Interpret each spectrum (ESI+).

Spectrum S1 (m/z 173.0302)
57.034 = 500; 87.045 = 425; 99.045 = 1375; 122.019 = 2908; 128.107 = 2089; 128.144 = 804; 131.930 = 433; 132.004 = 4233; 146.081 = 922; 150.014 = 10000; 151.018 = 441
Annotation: Unassigned. Retention time: 32.0 min.

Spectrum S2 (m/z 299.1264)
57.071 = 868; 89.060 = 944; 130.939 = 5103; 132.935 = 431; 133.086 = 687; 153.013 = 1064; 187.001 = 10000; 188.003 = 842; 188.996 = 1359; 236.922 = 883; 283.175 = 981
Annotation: Small ions: 133.086 C6H13O3+, 89.060 C4H9O2+, 57.071 C4H9+. Retention time: 31.9 min.

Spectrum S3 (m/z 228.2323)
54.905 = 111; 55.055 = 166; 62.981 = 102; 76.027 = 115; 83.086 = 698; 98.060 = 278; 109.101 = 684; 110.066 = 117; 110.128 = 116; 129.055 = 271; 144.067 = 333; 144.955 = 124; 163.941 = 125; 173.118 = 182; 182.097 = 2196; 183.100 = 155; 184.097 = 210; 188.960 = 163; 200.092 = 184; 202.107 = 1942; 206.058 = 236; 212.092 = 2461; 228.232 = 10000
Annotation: Small ions: 83.086 C6H11+, 55.055 C4H7+. Retention time: 31.7 min.

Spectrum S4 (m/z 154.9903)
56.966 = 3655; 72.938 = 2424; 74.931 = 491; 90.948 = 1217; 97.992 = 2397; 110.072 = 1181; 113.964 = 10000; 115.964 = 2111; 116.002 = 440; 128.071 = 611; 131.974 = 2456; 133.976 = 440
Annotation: Not annotated. Retention time: 27.9 min.

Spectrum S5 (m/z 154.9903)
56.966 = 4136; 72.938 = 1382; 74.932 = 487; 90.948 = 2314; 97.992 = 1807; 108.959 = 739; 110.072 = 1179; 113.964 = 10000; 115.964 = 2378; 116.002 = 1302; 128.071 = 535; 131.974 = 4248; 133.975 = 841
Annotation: Unknown. Retention time: 31.4 min.

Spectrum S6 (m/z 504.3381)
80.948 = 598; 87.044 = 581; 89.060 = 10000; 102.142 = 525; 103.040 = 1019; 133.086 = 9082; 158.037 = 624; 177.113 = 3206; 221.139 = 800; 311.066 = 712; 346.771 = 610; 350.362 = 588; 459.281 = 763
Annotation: Tentative formulas, best first: C26H50NO6S+ 0.45. Small ions: 133.086 C6H13O3+, 103.040 C4H7O3+, 89.060 C4H9O2+, 87.044 C4H7O2+. Retention time: 30.3 min.

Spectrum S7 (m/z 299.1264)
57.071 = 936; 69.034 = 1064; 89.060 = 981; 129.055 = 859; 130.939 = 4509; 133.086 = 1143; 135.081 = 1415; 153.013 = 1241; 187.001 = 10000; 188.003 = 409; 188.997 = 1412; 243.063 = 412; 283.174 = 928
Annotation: Small ions: 135.081 C9H11O+, 133.086 C6H13O3+, 129.055 C6H9O3+, 89.060 C4H9O2+, 69.034 C4H5O+, 57.071 C4H9+. Retention time: 30.3 min.

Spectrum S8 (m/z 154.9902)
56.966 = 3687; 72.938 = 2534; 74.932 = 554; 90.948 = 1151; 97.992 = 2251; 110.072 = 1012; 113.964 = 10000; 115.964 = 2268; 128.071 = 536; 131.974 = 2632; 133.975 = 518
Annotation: No annotation. Retention time: 30.4 min.

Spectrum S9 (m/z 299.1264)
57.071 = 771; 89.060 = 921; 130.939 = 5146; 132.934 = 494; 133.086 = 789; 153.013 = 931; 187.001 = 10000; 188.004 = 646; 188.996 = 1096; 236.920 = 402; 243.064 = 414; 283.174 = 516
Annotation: Small ions: 89.060 C4H9O2+, 57.071 C4H9+. Retention time: 27.7 min.

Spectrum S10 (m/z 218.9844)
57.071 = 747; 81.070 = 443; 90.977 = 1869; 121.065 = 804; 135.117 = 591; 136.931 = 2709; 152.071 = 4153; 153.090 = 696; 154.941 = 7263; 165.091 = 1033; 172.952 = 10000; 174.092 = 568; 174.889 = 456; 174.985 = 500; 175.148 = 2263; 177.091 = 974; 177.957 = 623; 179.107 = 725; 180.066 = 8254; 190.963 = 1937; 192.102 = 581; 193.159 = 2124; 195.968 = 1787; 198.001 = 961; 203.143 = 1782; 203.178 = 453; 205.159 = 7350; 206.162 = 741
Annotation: No confident match or formula. Retention time: 31.7 min.

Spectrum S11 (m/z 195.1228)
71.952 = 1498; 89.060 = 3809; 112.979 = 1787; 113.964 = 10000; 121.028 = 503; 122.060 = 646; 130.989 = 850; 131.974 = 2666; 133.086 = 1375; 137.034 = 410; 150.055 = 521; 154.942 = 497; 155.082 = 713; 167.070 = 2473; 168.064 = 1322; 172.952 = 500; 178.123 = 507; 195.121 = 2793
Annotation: Best ion formula, uncertain: C11H16NO2+. What was isolated is the M+1 isotope of that ion. Retention time: 30.4 min.

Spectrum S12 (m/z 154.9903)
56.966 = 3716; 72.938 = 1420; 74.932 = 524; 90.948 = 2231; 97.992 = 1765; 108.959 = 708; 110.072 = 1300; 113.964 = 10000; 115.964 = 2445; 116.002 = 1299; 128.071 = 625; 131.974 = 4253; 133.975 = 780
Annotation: No confident match or formula. Retention time: 29.2 min.

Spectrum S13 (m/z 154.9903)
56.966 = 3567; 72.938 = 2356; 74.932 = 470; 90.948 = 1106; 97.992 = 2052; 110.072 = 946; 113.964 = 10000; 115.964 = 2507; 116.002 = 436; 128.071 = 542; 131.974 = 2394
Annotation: Unassigned. Retention time: 31.9 min.

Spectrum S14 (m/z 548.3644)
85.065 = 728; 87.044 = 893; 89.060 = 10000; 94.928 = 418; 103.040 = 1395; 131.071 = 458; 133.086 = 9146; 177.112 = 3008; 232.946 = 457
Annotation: Tentative formulas, best first: C31H50NO7+ 0.23. Small ions: 133.086 C6H13O3+, 103.040 C4H7O3+, 89.060 C4H9O2+, 87.044 C4H7O2+, 85.065 C5H9O+. Retention time: 31.9 min.

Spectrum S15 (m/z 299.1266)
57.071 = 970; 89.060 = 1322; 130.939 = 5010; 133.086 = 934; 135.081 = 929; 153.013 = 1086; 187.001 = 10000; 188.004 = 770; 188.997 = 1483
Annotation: Small ions: 135.081 C9H11O+, 133.086 C6H13O3+, 89.060 C4H9O2+. Retention time: 29.8 min.

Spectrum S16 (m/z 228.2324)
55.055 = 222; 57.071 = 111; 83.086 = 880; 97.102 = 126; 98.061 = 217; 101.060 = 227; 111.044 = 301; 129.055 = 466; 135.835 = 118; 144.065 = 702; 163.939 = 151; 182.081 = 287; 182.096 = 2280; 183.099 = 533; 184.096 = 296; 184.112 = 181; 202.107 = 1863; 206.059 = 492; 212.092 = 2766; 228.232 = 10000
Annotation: Small ions: 83.086 C6H11+, 55.055 C4H7+. Retention time: 28.6 min.

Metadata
Organism: Clostridium difficile
Acquired on: UHPLC dionex 3000- qExactive Focus
Study design: Peptidoglycan muropeptide composition of Clostridium difficile 630Δerm and N-deacetylase mutants (pgdA, pgdB, csfV/pdaV, double and triple) was compared. The aim was to identify which enzymes N-deacetylate peptidoglycan, including complemented strains.
Run details: strain: 630Δerm; material: peptidoglycan muropeptides from vegetative cells; time: 6 h exponential growth; medium: sporulation medium
Data set: 2020 LCMS CdifficilePGs deacetylation
